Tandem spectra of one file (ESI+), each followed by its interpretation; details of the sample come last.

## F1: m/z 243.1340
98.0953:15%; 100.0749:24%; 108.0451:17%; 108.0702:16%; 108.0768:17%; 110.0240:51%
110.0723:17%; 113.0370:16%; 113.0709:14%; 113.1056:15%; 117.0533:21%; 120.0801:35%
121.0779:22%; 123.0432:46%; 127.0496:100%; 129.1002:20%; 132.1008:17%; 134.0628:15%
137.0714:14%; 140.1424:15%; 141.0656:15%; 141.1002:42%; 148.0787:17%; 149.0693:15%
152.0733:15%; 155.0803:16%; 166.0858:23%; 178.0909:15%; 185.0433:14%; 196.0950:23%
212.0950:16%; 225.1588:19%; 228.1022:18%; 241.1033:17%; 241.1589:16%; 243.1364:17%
Best ion formula, uncertain: C11H19N2O4+. This scan alone may not settle the call. It comes off at 37 s.

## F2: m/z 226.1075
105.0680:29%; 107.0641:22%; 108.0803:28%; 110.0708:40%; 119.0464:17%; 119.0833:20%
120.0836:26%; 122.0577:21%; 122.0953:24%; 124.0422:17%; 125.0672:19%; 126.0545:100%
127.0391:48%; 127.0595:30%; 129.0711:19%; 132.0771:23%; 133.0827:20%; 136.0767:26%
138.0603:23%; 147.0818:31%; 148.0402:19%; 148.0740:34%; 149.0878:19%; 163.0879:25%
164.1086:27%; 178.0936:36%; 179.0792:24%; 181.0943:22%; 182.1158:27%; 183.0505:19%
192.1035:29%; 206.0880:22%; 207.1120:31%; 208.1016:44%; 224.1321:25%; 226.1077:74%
Best ion formula, uncertain: C11H16NO4+. This scan alone may not settle the call. Some main peaks are unassigned, so the spectrum may be mixed. It comes off at 39 s.

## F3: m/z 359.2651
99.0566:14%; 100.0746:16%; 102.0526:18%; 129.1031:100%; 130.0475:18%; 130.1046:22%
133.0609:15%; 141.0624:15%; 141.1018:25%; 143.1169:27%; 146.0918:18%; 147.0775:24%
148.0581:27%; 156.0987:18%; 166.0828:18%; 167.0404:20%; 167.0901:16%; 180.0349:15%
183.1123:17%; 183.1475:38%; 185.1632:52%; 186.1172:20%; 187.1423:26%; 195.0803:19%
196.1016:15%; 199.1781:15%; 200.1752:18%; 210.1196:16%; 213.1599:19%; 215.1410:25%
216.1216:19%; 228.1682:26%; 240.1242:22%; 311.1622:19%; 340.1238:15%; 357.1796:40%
By mass alone: 129.1031 C6H13N2O+, 99.0566 C4H7N2O+. No confident formula. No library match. It comes off at 40 s.

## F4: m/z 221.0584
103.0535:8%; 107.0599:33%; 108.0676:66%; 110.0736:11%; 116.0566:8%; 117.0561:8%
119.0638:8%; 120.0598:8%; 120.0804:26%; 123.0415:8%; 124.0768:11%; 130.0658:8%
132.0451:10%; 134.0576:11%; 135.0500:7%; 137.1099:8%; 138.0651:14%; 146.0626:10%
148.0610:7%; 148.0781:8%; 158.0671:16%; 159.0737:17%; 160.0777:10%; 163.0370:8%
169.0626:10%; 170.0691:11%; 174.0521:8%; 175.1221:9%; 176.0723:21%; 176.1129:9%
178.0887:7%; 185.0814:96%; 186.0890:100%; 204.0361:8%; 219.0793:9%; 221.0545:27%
Best ion formula, uncertain: C8H11ClN4Na+. This scan alone may not settle the call. It comes off at 43 s.
Assigned peaks: 186.0890 C8H11N4Na+•; 185.0814 C8H10N4Na+; 170.0691 C8H9N3Na+; 108.0676 C6H8N2+•; 107.0599 C6H7N2+
Chance of each structure for C8H11ClN4 [M+Na]+: Clc1cncc(N2CCNCC2)n1, p=0.16; other, p=0.84

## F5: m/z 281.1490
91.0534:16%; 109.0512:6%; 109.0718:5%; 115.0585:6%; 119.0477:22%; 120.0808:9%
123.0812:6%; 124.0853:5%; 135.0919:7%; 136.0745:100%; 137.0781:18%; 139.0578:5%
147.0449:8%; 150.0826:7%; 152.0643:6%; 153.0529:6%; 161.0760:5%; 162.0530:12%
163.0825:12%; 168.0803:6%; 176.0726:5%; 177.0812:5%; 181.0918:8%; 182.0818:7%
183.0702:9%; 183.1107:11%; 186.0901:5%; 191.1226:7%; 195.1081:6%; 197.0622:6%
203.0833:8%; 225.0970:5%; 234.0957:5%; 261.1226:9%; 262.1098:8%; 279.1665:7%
Best ion formula, uncertain: C12H22N2NaO4+. Class: Carboxylic acids and derivatives. It comes off at 44 s.
Assigned peaks: 183.1107 C7H16N2NaO2+; 182.0818 C9H12NO3+; 162.0530 C7H9NNaO2+; 153.0529 C6H10NaO3+; 147.0449 C9H7O2+; 136.0745 C6H11NNaO+; 135.0919 C8H11N2+; 123.0812 C8H11O+; 120.0808 C8H10N+; 119.0477 C6H8NaO+

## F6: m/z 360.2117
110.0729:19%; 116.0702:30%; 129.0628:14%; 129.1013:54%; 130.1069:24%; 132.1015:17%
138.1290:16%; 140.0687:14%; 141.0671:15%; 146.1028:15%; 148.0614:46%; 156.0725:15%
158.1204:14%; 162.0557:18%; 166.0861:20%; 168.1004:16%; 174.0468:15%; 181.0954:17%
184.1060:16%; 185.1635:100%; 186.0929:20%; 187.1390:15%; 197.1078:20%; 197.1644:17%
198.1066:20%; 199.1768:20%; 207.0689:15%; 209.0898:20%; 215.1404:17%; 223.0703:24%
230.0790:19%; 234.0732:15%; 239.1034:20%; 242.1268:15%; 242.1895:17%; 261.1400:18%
By mass alone: 138.1290 C9H16N+, 116.0702 C5H10NO2+. No confident formula. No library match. It comes off at 46 s.

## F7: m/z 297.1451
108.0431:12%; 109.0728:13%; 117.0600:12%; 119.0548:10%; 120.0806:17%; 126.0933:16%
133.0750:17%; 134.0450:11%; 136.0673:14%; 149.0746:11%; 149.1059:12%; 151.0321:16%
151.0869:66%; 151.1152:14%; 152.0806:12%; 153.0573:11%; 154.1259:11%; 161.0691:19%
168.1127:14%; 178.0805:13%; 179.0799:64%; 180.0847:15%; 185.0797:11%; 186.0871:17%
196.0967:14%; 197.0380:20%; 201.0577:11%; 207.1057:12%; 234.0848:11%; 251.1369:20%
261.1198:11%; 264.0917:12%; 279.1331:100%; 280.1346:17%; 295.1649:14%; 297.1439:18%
Precursor loses H2O to 279.1331, C6H10O4 to 151.0869. By mass alone: 120.0806 C8H10N+. Candidate ion formulas, none certain: C12H22N2NaO5+ (59% of fragment height). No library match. It comes off at 49 s.

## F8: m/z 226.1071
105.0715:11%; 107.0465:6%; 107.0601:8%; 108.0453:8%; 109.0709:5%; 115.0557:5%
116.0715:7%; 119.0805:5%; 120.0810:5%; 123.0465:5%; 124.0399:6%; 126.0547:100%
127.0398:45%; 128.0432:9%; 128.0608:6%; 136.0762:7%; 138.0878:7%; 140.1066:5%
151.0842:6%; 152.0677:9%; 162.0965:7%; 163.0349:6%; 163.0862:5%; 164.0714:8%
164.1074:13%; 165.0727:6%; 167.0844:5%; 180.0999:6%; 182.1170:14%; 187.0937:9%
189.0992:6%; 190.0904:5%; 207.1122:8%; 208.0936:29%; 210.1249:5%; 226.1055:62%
Precursor loses CO2 to 182.1170. By mass alone: 127.0398 C6H7O3+, 116.0715 C5H10NO2+, 108.0453 C6H6NO+, 107.0601 C6H7N2+. No confident formula. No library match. It comes off at 50 s.

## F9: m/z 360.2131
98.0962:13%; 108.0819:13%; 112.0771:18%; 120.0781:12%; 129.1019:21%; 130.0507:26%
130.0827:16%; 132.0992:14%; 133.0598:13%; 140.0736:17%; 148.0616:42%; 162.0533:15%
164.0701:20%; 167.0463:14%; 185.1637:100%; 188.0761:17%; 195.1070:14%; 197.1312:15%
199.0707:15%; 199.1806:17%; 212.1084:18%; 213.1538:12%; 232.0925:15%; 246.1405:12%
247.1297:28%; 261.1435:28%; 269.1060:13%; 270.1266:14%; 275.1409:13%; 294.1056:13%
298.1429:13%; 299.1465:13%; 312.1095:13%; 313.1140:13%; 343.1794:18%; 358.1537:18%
By mass alone: 130.0507 C5H8NO3+, 112.0771 C6H10NO+, 108.0819 C7H10N+, 98.0962 C6H12N+. No confident formula. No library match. It comes off at 51 s.

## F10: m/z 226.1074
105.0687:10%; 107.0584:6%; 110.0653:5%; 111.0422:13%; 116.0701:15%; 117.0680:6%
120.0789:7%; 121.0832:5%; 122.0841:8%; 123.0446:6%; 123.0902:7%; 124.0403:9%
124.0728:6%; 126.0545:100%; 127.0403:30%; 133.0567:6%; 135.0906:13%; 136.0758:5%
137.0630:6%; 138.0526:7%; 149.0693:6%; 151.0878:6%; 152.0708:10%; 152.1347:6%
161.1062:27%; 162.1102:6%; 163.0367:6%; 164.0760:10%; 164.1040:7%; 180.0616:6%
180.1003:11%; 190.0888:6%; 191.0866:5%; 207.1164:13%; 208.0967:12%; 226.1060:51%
Precursor loses H2O to 208.0967, CH2O2 to 180.1003. By mass alone: 127.0403 C6H7O3+, 124.0403 C6H6NO2+, 116.0701 C5H10NO2+. No confident formula. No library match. It comes off at 51 s.

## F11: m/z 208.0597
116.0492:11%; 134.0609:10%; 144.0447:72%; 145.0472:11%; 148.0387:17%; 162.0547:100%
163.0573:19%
Precursor loses C2H4O2 to 148.0387. By mass alone: 116.0492 C8H6N+. No confident formula. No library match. It comes off at 52 s.

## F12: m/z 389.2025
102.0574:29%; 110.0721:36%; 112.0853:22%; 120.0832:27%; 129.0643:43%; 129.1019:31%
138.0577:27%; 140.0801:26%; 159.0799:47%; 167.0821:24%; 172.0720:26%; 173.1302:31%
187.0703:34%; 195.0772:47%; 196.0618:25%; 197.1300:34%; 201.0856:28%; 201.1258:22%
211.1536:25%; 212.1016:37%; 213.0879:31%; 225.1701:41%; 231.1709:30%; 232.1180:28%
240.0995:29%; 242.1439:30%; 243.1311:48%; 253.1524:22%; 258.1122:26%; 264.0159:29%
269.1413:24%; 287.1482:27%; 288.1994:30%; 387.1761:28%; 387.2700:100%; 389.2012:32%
By mass alone: 172.0720 C6H10N3O3+. No confident formula. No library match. It comes off at 52 s.

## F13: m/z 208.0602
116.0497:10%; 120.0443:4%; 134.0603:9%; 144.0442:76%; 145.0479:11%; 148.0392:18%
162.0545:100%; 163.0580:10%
Likely formula C10H9NO4 ([M+H]+, ion C10H10NO4+). It comes off at 53 s.

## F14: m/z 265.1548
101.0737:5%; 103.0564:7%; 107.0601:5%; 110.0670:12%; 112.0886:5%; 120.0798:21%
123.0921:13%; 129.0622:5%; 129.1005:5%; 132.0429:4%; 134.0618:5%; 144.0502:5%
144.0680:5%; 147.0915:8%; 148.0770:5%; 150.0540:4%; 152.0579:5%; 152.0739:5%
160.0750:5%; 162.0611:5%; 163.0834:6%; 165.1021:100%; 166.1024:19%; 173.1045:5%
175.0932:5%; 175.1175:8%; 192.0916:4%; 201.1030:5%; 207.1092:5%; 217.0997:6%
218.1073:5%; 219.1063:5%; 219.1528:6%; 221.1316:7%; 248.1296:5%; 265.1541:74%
Best ion formula, uncertain: C14H21N2O3+. This scan alone may not settle the call. It comes off at 53 s.
Assigned peaks: 265.1541 C14H21N2O3+ (precursor); 248.1296 C14H18NO3+; 201.1030 C12H13N2O+; 165.1021 C9H13N2O+; 148.0770 C9H10NO+; 147.0915 C9H11N2+; 123.0921 C7H11N2+; 107.0601 C6H7N2+

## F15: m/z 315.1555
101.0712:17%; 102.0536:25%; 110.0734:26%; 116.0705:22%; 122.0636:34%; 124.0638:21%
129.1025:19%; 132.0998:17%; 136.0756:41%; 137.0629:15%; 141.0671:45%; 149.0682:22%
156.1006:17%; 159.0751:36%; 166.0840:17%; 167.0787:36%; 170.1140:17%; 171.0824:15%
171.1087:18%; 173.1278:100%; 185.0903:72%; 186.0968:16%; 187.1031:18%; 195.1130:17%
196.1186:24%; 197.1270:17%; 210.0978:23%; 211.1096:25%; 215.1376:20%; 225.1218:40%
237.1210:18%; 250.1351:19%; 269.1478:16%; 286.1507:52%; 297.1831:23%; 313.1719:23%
Precursor loses CH2O2 to 269.1478. By mass alone: 116.0705 C5H10NO2+, 101.0712 C4H9N2O+. No confident formula. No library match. It comes off at 54 s.

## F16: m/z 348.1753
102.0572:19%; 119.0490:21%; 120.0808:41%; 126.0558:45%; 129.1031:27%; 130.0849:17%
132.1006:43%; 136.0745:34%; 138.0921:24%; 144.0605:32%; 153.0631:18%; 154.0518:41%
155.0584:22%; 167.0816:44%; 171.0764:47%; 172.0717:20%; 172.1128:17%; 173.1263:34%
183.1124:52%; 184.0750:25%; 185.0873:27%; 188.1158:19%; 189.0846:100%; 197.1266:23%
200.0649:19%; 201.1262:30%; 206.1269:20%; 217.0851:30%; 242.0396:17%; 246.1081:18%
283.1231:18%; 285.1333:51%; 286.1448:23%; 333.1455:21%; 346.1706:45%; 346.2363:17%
By mass alone: 172.1128 C12H14N+, 172.0717 C6H10N3O3+, 129.1031 C6H13N2O+, 126.0558 C6H8NO2+, 120.0808 C8H10N+. No confident formula. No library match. It comes off at 54 s.

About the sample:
Sample origin: Homo sapiens
Acquired on: maXis
Study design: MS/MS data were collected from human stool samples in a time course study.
Material: stool
Method: maXis instrument, MS/MS
Title: Human Stool Study from Human Stool
Tags: Human, Time Course, Stool
Repository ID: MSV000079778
